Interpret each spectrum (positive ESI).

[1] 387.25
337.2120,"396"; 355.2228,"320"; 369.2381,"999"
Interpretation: Unassigned. Retention time: 43.9 min.

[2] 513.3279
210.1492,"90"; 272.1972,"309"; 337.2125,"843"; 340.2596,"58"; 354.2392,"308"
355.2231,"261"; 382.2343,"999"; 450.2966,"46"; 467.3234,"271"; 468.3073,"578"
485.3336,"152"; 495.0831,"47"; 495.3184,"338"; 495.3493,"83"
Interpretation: No annotation. Retention time: 40.0 min.

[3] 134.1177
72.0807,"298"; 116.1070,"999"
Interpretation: No confident match or formula. Retention time: 66.0 min.

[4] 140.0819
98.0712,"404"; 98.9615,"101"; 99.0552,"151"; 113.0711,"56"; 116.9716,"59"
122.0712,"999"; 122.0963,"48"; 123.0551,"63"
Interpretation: No confident match or formula. Retention time: 55.5 min.

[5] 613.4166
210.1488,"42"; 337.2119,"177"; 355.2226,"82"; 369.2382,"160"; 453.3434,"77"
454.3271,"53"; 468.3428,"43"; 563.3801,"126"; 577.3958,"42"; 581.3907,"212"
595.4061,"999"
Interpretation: No annotation. Retention time: 47.5 min.

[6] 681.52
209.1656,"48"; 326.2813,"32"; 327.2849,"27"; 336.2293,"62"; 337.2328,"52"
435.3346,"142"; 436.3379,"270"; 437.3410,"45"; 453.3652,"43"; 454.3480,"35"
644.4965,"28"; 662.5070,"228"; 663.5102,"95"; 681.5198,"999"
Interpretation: No annotation. Retention time: 42.5 min.

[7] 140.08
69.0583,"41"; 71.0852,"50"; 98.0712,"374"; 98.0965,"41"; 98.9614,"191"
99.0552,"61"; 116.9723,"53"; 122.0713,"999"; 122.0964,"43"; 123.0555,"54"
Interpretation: No confident match or formula. Retention time: 67.0 min.

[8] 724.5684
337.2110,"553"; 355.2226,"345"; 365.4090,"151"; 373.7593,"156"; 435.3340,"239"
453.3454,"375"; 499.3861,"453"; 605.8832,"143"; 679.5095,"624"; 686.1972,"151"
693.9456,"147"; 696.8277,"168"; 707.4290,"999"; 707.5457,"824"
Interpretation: No confident match or formula. Retention time: 44.6 min.

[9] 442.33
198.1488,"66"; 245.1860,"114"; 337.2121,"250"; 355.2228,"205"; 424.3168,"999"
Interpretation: Unknown. Retention time: 49.8 min.

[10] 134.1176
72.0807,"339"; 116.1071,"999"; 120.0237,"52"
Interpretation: Unassigned. Retention time: 58.5 min.

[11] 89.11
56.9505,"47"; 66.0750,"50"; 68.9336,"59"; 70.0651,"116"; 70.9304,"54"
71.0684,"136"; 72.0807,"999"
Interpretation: No annotation. Retention time: 56.4 min.

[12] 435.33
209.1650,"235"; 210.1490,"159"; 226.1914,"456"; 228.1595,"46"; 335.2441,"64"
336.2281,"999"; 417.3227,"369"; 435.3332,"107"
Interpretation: No annotation. Retention time: 34.2 min.

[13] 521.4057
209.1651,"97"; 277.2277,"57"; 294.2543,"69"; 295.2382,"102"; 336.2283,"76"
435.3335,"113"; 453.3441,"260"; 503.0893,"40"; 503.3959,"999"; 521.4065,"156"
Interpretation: No confident match or formula. Retention time: 54.2 min.

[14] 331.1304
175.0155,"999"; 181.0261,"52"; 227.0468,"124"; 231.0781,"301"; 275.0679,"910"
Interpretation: No annotation. Retention time: 72.7 min.

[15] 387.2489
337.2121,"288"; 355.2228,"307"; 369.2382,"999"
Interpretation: No annotation. Retention time: 62.3 min.

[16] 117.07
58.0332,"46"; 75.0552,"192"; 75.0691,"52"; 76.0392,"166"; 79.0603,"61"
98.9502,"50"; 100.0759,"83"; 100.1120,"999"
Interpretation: No confident match or formula. Retention time: 54.4 min.

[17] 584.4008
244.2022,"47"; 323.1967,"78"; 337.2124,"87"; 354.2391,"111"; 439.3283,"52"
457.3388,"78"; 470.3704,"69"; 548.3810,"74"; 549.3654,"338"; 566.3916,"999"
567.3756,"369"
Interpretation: No annotation. Retention time: 37.7 min.

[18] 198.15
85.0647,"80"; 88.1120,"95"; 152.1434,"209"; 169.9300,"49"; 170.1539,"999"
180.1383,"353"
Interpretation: No confident match or formula. Retention time: 43.6 min.

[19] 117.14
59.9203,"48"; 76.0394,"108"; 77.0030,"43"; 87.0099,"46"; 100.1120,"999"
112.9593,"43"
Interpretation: Unassigned. Retention time: 61.0 min.

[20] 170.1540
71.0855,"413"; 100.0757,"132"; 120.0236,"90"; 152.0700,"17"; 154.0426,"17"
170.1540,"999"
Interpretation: No confident match or formula. Retention time: 35.5 min.

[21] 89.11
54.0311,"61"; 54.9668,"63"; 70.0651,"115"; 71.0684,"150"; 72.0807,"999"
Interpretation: Not annotated. Retention time: 60.0 min.

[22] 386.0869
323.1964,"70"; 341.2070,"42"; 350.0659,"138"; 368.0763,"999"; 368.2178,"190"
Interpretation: Unknown. Retention time: 33.5 min.

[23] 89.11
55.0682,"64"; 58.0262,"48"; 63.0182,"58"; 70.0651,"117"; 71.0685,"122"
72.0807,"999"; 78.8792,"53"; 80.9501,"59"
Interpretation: Unknown. Retention time: 51.4 min.

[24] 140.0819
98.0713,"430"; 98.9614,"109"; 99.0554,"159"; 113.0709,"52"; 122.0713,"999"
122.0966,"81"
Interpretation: Unknown. Retention time: 59.5 min.

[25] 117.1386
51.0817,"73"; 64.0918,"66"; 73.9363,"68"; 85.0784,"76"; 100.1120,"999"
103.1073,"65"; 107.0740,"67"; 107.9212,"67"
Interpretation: No annotation. Retention time: 47.8 min.

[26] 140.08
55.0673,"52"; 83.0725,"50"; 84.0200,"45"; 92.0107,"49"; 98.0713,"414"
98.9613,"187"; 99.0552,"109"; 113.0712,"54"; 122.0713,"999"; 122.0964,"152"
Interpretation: No annotation. Retention time: 64.1 min.

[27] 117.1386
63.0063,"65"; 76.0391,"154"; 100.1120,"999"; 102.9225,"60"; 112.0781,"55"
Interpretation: No annotation. Retention time: 35.3 min.

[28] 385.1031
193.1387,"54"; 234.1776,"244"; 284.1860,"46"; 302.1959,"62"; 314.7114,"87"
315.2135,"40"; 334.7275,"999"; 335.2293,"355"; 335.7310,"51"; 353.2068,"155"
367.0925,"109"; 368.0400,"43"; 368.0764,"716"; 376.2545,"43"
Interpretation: Unknown. Retention time: 37.4 min.

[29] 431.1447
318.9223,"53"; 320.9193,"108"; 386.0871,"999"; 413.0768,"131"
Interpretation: Unknown. Retention time: 33.4 min.

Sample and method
Source given for the study: environmental samples
Mass spectrometer: LTQ Orbitrap Velos Pro
Study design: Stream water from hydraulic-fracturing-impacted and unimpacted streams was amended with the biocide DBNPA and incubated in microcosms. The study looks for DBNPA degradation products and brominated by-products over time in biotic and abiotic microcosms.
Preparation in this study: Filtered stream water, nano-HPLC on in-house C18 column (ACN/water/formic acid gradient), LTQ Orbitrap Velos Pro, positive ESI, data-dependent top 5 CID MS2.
Sample metadata: health: hydraulic fracturing unimpacted; microcosm type: abiotic; treatment: DBNPA biocide; time: day 28; setting: East Elk stream; material: stream water
Project: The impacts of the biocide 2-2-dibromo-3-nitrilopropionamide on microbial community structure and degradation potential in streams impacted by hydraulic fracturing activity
